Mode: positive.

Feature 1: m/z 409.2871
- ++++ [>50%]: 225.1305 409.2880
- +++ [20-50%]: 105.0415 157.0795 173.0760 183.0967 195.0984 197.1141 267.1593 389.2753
No formula scored well. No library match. tR 5.8 min.

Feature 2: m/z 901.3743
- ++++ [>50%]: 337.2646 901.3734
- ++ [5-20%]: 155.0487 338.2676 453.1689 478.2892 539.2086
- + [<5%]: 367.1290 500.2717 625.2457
Best ion formula, uncertain: C40H62NaO21+. A better scan would help confirm this. tR 4.8 min.

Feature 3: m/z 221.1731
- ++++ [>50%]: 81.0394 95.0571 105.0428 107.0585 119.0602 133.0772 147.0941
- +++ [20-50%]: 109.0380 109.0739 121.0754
No formula scored well. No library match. tR 5.4 min.

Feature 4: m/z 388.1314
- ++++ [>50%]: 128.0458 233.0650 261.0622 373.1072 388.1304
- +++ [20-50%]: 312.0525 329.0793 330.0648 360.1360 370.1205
Mass differences fit H2O to 370.1205, CO to 360.1360. No formula scored well. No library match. tR 4.5 min.

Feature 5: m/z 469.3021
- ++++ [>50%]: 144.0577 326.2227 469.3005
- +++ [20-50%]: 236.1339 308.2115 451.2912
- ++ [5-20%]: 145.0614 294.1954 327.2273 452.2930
Mass differences fit H2O to 451.2912. Tentative formulas, best first: C23H41N4O6+ 0.15. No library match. tR 4.9 min.

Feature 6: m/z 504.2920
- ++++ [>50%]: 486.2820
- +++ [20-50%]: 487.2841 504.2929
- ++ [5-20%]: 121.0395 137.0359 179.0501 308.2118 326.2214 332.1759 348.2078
Mass differences fit H2O to 486.2820. No formula scored well. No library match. tR 4.6 min.

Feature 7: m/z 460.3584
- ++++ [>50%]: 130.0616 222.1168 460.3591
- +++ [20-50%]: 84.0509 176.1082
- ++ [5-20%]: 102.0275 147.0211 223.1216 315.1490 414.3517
Mass differences fit CH2O2 to 414.3517. No formula scored well. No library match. tR 5.4 min.

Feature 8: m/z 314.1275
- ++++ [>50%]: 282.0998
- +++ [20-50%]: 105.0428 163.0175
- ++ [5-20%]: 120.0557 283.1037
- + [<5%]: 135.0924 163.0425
Mass differences fit CH4O to 282.0998. Tentative formulas, best first: C14H21ClN3O3+ 0.08. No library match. tR 4.4 min.

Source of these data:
Species: Cortinarius cacaocolor
MS platform: impact HD
Extract: methanol
Material: mushroom fruiting body tissue
Setting: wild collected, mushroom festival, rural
Project: Mount Pisgah Mushrooms 2019 Samples
Keywords: Mushrooms, Mount Pisgah
